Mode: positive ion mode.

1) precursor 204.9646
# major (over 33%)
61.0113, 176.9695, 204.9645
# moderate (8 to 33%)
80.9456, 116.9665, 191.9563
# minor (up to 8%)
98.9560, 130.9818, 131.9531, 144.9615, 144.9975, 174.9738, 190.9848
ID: Reads as inorganic or metal-containing ion. Estimated probability 0.80. It comes off at 39 s.

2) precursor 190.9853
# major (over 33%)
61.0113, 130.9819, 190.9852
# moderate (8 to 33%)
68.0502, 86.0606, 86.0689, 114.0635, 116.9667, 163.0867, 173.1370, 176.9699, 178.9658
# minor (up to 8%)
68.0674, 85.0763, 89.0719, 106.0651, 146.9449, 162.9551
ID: Reads as inorganic or metal-containing ion. This scan alone may not settle the call. Estimated probability 0.78. It comes off at 39 s.

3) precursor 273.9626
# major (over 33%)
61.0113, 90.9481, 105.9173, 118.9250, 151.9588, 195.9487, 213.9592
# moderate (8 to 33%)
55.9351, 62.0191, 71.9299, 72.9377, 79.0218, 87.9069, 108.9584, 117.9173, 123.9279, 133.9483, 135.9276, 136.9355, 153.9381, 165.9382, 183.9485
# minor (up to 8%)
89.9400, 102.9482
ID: Reads as inorganic or metal-containing ion. Estimated probability 0.80. It comes off at 39 s.

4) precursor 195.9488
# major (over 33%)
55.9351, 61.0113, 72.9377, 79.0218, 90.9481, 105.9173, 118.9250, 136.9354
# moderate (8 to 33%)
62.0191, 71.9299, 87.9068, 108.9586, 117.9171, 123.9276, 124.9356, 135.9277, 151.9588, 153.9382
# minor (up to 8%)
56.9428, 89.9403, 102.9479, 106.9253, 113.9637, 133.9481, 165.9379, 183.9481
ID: Reads as inorganic or metal-containing ion. Estimated probability 0.80. It comes off at 40 s.

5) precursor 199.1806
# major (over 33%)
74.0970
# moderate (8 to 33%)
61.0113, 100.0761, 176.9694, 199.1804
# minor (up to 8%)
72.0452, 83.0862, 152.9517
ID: Likely formula C11H22N2O ([M+H]+, ion C11H23N2O+). Likely class: Organic carbonic acids and derivatives. This scan alone may not settle the call. Estimated probability 0.91. It comes off at 40 s.
Chance of each structure for C11H22N2O [M+H]+: 3-cyclohexyl-1,1-diethylurea, CCN(CC)C(=O)NC1CCCCC1 0.41; none of these 0.59
Peak formulas, by exact mass: 72.0452 C3H6NO+; 74.0970 C4H12N+; 83.0862 C6H11+; 100.0761 C5H10NO+ loss of C6H13N; 199.1804 C11H23N2O+ precursor

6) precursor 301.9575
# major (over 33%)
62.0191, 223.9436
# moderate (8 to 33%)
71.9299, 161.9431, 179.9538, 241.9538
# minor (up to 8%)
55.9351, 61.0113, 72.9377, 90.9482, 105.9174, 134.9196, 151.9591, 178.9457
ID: Reads as inorganic or metal-containing ion. Estimated probability 0.80. It comes off at 40 s.

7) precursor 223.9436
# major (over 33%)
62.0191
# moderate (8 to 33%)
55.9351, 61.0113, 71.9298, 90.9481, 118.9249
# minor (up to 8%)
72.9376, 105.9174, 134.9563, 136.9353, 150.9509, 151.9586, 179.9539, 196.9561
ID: Reads as inorganic or metal-containing ion. Estimated probability 0.80. It comes off at 41 s.

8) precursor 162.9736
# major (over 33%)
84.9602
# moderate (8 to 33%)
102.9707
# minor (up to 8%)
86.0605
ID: Reads as inorganic or metal-containing ion. Estimated probability 0.80. It comes off at 42 s.

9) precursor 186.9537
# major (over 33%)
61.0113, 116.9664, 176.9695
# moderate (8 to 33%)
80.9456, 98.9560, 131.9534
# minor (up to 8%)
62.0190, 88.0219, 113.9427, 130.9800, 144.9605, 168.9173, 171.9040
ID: Reads as inorganic or metal-containing ion. Estimated probability 0.80. It comes off at 42 s.

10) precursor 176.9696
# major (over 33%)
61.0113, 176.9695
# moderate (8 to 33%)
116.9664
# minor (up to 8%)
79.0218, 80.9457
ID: Reads as inorganic or metal-containing ion. Estimated probability 0.80. It comes off at 45 s.

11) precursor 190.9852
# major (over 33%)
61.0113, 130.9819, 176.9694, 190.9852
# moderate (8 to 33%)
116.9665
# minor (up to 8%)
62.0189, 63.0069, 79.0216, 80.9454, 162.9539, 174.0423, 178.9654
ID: Reads as inorganic or metal-containing ion. Estimated probability 0.80. It comes off at 45 s.

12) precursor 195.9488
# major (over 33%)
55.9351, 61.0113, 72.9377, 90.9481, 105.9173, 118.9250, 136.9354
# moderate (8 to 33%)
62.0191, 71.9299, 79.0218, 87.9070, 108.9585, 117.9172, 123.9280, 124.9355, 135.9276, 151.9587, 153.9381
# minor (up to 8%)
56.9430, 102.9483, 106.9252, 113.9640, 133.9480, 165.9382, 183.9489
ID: Reads as inorganic or metal-containing ion. Estimated probability 0.80. It comes off at 45 s.

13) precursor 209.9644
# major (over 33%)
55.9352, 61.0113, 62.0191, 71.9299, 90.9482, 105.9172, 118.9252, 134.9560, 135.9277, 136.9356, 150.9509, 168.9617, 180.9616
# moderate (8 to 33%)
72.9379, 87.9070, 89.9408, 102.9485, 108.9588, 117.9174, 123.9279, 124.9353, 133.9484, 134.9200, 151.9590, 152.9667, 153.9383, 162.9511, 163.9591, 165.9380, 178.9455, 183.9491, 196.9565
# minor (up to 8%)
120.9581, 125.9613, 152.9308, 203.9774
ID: Reads as inorganic or metal-containing ion. Estimated probability 0.80. It comes off at 45 s.

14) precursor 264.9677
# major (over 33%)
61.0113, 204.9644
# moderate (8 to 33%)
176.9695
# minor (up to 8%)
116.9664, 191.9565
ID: Reads as inorganic or metal-containing ion. Estimated probability 0.80. It comes off at 46 s.

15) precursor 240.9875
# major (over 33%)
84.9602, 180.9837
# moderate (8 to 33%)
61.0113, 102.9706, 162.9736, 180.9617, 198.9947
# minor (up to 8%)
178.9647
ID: Reads as inorganic or metal-containing ion. Estimated probability 0.80. It comes off at 47 s.

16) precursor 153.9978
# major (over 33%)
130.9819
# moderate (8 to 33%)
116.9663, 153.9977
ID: Reads as inorganic or metal-containing ion. Estimated probability 0.80. It comes off at 48 s.

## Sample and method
Mass spectrometer: Q Exactive HF
Preparation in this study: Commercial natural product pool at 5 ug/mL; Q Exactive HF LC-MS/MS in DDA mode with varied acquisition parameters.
This injection: dose: 5 ug/mL; material: commercial natural products pool; method: DDA, Top 15
Dataset: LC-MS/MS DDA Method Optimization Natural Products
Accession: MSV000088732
